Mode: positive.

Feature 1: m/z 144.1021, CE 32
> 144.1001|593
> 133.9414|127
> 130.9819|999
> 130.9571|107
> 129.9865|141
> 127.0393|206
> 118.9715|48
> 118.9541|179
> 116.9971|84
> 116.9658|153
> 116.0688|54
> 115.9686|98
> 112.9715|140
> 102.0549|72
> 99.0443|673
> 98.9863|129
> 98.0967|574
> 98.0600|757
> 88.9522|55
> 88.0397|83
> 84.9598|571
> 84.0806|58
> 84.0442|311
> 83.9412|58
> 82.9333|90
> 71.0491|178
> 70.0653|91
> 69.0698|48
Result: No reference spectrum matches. Formula: undetermined. Mass differences fit C2H7N to 99.0443, CH2O2 to 98.0967, C2H6O to 98.0600. By mass alone: 102.0549 C4H8NO2+, 99.0443 C5H7O2+, 98.0967 C6H12N+, 98.0600 C5H8NO+, 88.0397 C3H6NO2+, 84.0806 C5H10N+, 84.0442 C4H6NO+, 71.0491 C4H7O+, 70.0653 C4H8N+. The spectrum may be mixed. Retention time: 0.1 min.

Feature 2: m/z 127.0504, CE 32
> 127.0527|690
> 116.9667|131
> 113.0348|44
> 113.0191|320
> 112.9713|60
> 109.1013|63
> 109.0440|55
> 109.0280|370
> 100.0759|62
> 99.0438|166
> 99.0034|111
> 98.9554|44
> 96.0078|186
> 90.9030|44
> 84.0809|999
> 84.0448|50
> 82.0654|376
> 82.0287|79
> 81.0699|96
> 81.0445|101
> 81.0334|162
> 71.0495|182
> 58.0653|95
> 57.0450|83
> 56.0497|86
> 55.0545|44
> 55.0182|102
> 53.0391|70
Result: Best ion formula, uncertain: C5H7N2O2+. The spectrum may be mixed. Retention time: 0.2 min.

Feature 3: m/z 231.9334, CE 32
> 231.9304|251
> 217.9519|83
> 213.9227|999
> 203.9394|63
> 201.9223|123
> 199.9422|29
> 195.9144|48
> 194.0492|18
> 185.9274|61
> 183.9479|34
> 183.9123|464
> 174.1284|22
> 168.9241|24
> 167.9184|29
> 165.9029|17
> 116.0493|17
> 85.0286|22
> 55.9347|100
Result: Reads as inorganic or metal-containing ion. Confidence 0.80. Retention time: 0.2 min.

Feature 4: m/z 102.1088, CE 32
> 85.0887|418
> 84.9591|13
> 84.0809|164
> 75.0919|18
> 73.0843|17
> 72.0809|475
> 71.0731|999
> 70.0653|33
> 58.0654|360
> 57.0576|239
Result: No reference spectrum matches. Formula: undetermined. The spectrum may be mixed. Retention time: 0.5 min.

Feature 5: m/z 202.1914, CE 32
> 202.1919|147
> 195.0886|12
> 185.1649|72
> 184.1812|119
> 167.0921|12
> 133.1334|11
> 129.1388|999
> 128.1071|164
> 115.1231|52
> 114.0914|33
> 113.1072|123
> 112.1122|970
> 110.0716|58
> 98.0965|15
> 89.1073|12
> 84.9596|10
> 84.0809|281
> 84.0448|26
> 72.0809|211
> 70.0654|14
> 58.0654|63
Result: [M+H]+ of C10H23N3O; best candidate, uncertain: 3-[4-(3-aminopropylamino)butylamino]propanal, NCCCNCCCCNCCC=O. Confidence 0.61. Retention time: 0.5 min.
Peak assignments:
58.0654: C3H8N+
72.0809: C4H10N+
84.0809: C5H10N+
112.1122: C7H14N+
113.1072: C6H13N2+
115.1231: C6H15N2+
128.1071: C7H14NO+
129.1388: C7H17N2+
184.1812: C10H22N3+
185.1649: C10H21N2O+
202.1919: precursor
Ranked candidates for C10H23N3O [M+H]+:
61% 3-[4-(3-aminopropylamino)butylamino]propanal, NCCCNCCCCNCCC=O
39% not listed

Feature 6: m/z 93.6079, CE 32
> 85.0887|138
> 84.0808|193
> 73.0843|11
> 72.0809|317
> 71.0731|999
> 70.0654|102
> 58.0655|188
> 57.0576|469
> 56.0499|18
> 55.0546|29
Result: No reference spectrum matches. Formula: undetermined. The spectrum may be mixed. Retention time: 0.5 min.

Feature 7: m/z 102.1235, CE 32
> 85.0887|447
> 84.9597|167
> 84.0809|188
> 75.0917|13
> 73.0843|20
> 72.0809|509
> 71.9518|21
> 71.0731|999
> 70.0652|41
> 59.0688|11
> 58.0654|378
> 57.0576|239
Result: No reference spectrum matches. Formula: undetermined. The spectrum may be mixed. Retention time: 0.5 min.

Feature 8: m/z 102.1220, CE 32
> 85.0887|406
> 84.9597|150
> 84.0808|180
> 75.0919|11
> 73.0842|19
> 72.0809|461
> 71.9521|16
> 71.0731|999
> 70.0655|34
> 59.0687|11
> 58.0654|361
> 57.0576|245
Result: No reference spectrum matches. Formula: undetermined. The spectrum may be mixed. Retention time: 0.5 min.

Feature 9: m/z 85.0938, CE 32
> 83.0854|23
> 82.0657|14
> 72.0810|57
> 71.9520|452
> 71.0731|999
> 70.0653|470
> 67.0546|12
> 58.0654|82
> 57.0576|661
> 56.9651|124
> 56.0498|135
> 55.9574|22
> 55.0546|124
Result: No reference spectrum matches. Formula: undetermined. The spectrum may be mixed. Retention time: 0.5 min.

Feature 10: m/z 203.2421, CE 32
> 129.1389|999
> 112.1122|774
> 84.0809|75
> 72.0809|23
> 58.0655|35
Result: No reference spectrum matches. Formula: undetermined. The spectrum may be mixed. Retention time: 0.5 min.

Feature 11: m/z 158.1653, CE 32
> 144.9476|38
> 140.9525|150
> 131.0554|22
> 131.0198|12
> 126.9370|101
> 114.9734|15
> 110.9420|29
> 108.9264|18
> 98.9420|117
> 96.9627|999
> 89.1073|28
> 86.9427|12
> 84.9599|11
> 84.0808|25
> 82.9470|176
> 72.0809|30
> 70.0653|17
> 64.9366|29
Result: Ion formula C8H20N3+; adduct and structure open. This scan alone may not settle the call. Much of the strong signal is not assigned to this ion. Retention time: 0.5 min.

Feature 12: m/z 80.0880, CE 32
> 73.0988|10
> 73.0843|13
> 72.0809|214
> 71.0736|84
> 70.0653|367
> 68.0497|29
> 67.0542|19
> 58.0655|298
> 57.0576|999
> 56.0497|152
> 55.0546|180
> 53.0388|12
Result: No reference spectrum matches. Formula: undetermined. The spectrum may be mixed. Retention time: 0.5 min.

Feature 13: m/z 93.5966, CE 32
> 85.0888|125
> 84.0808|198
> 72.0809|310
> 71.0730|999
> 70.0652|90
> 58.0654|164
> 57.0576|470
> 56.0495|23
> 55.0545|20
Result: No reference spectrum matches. Formula: undetermined. The spectrum may be mixed. Retention time: 0.5 min.

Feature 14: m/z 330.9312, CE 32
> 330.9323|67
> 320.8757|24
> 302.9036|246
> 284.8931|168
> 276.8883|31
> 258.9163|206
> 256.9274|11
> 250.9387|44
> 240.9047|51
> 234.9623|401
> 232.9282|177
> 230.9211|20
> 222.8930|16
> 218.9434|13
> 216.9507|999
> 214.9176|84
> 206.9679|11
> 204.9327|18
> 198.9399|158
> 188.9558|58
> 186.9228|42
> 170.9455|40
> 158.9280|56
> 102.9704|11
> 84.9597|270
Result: Reads as inorganic or metal-containing ion. Confidence 0.80. Retention time: 0.5 min.

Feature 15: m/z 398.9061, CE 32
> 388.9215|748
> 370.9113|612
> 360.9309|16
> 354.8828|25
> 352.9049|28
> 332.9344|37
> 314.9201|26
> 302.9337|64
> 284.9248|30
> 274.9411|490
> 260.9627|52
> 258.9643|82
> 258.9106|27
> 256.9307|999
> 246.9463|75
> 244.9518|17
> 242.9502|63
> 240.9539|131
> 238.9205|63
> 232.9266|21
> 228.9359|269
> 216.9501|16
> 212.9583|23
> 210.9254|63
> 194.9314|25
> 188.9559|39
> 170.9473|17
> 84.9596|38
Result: Reads as inorganic or metal-containing ion. Confidence 0.80. Retention time: 0.5 min.

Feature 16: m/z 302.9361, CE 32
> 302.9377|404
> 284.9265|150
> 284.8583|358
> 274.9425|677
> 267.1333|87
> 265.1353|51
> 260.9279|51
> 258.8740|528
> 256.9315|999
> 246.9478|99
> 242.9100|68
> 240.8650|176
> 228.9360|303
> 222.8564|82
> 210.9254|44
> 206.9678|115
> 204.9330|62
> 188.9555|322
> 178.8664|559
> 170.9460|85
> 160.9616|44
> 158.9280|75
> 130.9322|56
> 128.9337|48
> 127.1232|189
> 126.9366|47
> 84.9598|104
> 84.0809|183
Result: Reads as inorganic or metal-containing ion. Confidence 0.65. Retention time: 0.5 min.

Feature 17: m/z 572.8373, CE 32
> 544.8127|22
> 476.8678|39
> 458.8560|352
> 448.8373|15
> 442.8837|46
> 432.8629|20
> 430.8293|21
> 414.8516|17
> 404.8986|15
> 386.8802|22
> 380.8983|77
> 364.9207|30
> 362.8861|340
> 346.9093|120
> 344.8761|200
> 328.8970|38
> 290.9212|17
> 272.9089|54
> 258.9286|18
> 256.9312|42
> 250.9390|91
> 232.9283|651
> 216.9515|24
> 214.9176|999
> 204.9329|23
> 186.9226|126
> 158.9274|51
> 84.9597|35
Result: Reads as inorganic or metal-containing ion. Confidence 0.80. Retention time: 0.5 min.

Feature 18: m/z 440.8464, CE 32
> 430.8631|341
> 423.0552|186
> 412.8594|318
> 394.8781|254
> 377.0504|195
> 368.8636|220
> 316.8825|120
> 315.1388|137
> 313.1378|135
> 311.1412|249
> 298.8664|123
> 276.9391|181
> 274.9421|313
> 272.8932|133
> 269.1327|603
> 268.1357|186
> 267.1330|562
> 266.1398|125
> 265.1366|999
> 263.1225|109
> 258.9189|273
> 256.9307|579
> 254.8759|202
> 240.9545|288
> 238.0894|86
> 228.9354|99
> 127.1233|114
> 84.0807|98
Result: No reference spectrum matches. Formula: undetermined. By mass alone: 127.1233 C7H15N2+, 84.0807 C5H10N+. Retention time: 0.5 min.

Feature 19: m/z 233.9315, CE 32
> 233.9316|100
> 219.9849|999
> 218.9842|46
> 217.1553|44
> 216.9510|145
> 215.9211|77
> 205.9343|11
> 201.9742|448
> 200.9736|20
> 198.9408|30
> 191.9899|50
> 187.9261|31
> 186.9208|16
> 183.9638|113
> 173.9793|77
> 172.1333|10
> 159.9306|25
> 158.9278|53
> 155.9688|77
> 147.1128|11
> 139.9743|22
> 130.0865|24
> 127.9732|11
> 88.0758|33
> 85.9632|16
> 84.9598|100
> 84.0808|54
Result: Reads as inorganic or metal-containing ion. Confidence 0.65. The spectrum may be mixed. Retention time: 0.5 min.

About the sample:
Organism: Homo sapiens
Mass spectrometer: Thermo Q Exactive HF-X Orbitrap
Sample metadata: birth outcome: Live birth; material: seminal plasma; clinical group: normal semen quality; seminal quality: NSQ; chromatography: Reversed phase; Acquity UPLC HSS T3 C18 (100 x 2.1mm, 1.8um)
Title: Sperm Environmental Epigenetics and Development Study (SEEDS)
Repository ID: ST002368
